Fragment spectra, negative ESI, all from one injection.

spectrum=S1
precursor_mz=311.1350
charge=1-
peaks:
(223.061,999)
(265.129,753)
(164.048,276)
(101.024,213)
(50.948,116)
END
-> Ion formula probably C12H23O9-. This scan alone may not settle the call. Confidence 0.69. tR 4.8 min. Collision energy 30.
Annotated peaks: 101.024 = C4H5O3-; 164.048 = C9H8O3-•; 223.061 = C11H11O5- loss of CH12O4

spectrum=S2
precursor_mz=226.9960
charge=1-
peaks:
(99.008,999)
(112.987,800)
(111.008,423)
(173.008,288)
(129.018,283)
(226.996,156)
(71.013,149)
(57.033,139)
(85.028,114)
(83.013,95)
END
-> C6H8ClO7-; most likely C6H9ClO7 as [M-H]-. No structure assigned. Confidence 0.81. tR 4.8 min. Collision energy 30.
Annotated peaks: 57.033 = C3H5O-; 71.013 = C3H3O2-; 83.013 = C4H3O2-; 85.028 = C4H5O2-; 99.008 = C4H3O3-; 111.008 = C5H3O3-; 112.987 = C4HO4-; 129.018 = C5H5O4- loss of CH3ClO3; 173.008 = C6H5O6- loss of H3ClO; 226.996 = precursor
Ranked candidates: O=C1OC(C(O)CO)C2(O)OC12O as [M+Cl]- (0.08); 5-[(1S)-1,2-dihydroxyethyl]-4-hydroperoxyoxolane-2,3-dione, O=C1OC(C(O)CO)C(OO)C1=O as [M+Cl]- (0.07); 5-[(1S)-1,2-dihydroxyethyl]-3,3-dihydroxyoxolane-2,4-dione, O=C1OC(C(O)CO)C(=O)C1(O)O as [M+Cl]- (0.06); O=C(O)C(O)C(O)C(Cl)C(O)C(=O)O as [M-H]- (in silico) (0.04); none of these (0.75)

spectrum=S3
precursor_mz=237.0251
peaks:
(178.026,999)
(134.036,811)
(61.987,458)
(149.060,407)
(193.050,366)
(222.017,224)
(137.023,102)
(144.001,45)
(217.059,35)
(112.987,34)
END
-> Ion formula C7H9O9-; adduct and structure open. Another ion of the same compound would help confirm this. Some main peaks are unassigned, so the spectrum may be mixed. The spectrum may be mixed. tR 4.8 min. Collision energy 30.

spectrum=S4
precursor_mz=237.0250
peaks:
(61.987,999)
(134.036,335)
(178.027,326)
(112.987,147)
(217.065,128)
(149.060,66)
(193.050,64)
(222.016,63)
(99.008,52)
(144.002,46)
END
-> Reads as inorganic or metal-containing ion. This scan alone may not settle the call. Confidence 0.78. tR 4.8 min. Collision energy 30.

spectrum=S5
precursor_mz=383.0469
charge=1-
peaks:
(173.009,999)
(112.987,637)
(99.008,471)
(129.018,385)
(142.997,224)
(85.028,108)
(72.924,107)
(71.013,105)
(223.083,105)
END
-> Ion formula probably C12H15O14-. Confidence 0.82. tR 4.7 min. Collision energy 30.
Annotated peaks: 71.013 = C3H3O2-; 85.028 = C4H5O2-; 99.008 = C4H3O3-; 112.987 = C4HO4-; 129.018 = C5H5O4-; 142.997 = C5H3O5-; 173.009 = C6H5O6-
Ranked candidates for C6H8O7 [2M-H]-: 5-[(1S)-1,2-dihydroxyethyl]-3,4,5-trihydroxyfuran-2-one, O=C1OC(O)(C(O)CO)C(O)=C1O (0.19); 5-[(1S)-1,2-dihydroxyethyl]-3,3-dihydroxyoxolane-2,4-dione, O=C1OC(C(O)CO)C(=O)C1(O)O (0.15); 1-(hydroxymethyl)ethane-1,1,2-tricarboxylic acid, O=C(O)CC(CO)(C(=O)O)C(=O)O (0.05); none of these (0.61)

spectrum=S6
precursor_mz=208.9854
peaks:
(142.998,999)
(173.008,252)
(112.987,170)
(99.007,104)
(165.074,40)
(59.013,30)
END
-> Tentatively Dehydroascorbic acid, O=C1OC(C(O)CO)C(=O)C1=O (C6H6O6, [M+Cl]-). Confidence 0.53. tR 4.8 min. Collision energy 30.
Annotated peaks: 99.007 = C4H3O3-; 112.987 = C4HO4- loss of C2H5ClO2; 142.998 = C5H3O5- loss of CH3ClO; 173.008 = C6H5O6- loss of HCl
Ranked candidates for C6H6O6 [M+Cl]-: Dehydroascorbic acid, O=C1OC(C(O)CO)C(=O)C1=O (0.53); none of these (0.47)

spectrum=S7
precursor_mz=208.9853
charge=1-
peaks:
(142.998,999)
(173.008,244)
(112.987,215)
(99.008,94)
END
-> Tentatively Dehydroascorbic acid, O=C1OC(C(O)CO)C(=O)C1=O (C6H6O6, [M+Cl]-). Confidence 0.53. tR 4.7 min. Collision energy 30.
Annotated peaks: 99.008 = C4H3O3-; 112.987 = C4HO4- loss of C2H5ClO2; 142.998 = C5H3O5- loss of CH3ClO; 173.008 = C6H5O6- loss of HCl
Ranked candidates for C6H6O6 [M+Cl]-: Dehydroascorbic acid, O=C1OC(C(O)CO)C(=O)C1=O (0.53); none of these (0.47)

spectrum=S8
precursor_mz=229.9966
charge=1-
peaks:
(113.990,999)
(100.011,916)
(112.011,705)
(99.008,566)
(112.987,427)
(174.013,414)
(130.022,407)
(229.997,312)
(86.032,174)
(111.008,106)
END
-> By mass alone: 111.008 C5H3O3-, 99.008 C4H3O3-. No confident formula. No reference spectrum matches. tR 4.7 min. Collision energy 30.

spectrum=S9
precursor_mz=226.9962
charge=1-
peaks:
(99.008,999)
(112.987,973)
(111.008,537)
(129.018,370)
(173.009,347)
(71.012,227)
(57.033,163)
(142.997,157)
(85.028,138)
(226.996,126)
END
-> C6H8ClO7-; most likely C6H9ClO7 as [M-H]-. No structure assigned. Confidence 0.81. tR 4.9 min. Collision energy 30.
Annotated peaks: 57.033 = C3H5O-; 71.012 = C3H3O2-; 85.028 = C4H5O2-; 99.008 = C4H3O3-; 111.008 = C5H3O3-; 112.987 = C4HO4-; 129.018 = C5H5O4- loss of CH3ClO3; 142.997 = C5H3O5- loss of CH5ClO2; 173.009 = C6H5O6- loss of H3ClO; 226.996 = precursor
Ranked candidates: O=C1OC(C(O)CO)C2(O)OC12O as [M+Cl]- (0.08); 5-[(1S)-1,2-dihydroxyethyl]-4-hydroperoxyoxolane-2,3-dione, O=C1OC(C(O)CO)C(OO)C1=O as [M+Cl]- (0.07); 5-[(1S)-1,2-dihydroxyethyl]-3,3-dihydroxyoxolane-2,4-dione, O=C1OC(C(O)CO)C(=O)C1(O)O as [M+Cl]- (0.06); O=C(O)C(O)C(O)C(Cl)C(O)C(=O)O as [M-H]- (in silico) (0.04); none of these (0.75)

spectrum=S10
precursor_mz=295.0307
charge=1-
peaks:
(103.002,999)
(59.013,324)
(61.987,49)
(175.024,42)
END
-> Ion formula probably C9H11O11-. This scan alone may not settle the call. Confidence 0.75. tR 4.8 min. Collision energy 30.
Annotated peaks: 59.013 = C2H3O2-; 103.002 = C3H3O4-; 175.024 = C6H7O6-

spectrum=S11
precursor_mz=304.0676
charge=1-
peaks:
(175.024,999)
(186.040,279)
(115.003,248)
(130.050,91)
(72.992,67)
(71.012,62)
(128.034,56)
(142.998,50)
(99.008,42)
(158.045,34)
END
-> C11H14NO9-; most likely C11H15NO9 as [M-H]-. No structure assigned. Confidence 0.77. tR 4.8 min. Collision energy 30.
Annotated peaks: 71.012 = C3H3O2-; 72.992 = C2HO3-; 99.008 = C4H3O3-; 115.003 = C4H3O4-; 128.034 = C5H6NO3-; 130.050 = C5H8NO3-; 142.998 = C5H3O5-; 175.024 = C6H7O6-; 186.040 = C7H8NO5-

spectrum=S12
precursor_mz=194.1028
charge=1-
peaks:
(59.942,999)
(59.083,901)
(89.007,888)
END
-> Ion formula probably C7H16NO5-. tR 4.9 min. Collision energy 30.

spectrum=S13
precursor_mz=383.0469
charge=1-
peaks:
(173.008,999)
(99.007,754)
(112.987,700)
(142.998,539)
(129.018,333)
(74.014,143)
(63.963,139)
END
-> Ion formula probably C12H15O14-. Confidence 0.82. tR 4.8 min. Collision energy 30.
Annotated peaks: 99.007 = C4H3O3-; 112.987 = C4HO4-; 129.018 = C5H5O4-; 142.998 = C5H3O5-; 173.008 = C6H5O6-
Ranked candidates for C6H8O7 [2M-H]-: 5-[(1S)-1,2-dihydroxyethyl]-3,4,5-trihydroxyfuran-2-one, O=C1OC(O)(C(O)CO)C(O)=C1O (0.19); 5-[(1S)-1,2-dihydroxyethyl]-3,3-dihydroxyoxolane-2,4-dione, O=C1OC(C(O)CO)C(=O)C1(O)O (0.15); 1-(hydroxymethyl)ethane-1,1,2-tricarboxylic acid, O=C(O)CC(CO)(C(=O)O)C(=O)O (0.05); none of these (0.61)

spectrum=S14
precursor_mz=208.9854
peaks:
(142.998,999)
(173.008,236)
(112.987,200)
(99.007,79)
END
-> Tentatively Dehydroascorbic acid, O=C1OC(C(O)CO)C(=O)C1=O (C6H6O6, [M+Cl]-). Confidence 0.53. tR 4.8 min. Collision energy 30.
Annotated peaks: 99.007 = C4H3O3-; 112.987 = C4HO4- loss of C2H5ClO2; 142.998 = C5H3O5- loss of CH3ClO; 173.008 = C6H5O6- loss of HCl
Ranked candidates for C6H6O6 [M+Cl]-: Dehydroascorbic acid, O=C1OC(C(O)CO)C(=O)C1=O (0.53); none of these (0.47)

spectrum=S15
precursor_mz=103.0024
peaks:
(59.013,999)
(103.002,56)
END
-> Precursor loses CO2 to 59.013. By mass alone: 59.013 C2H3O2-. No confident formula. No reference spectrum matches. tR 4.8 min. Collision energy 30.

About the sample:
Sample origin: Arabidopsis thaliana
Instrument: Thermo Q Exactive HF hybrid Orbitrap
Preparation in this study: Lyophilized tissue extracted with methanol/MTBE/water; lipids on CSH C18 positive mode, polar metabolites on BEH amide HILIC in positive and negative mode, Thermo Q Exactive HF.
Method: HILIC amide, negative mode
Material: plant tissue
Data set: Arabidopsis Nit1 knockout metabolomics
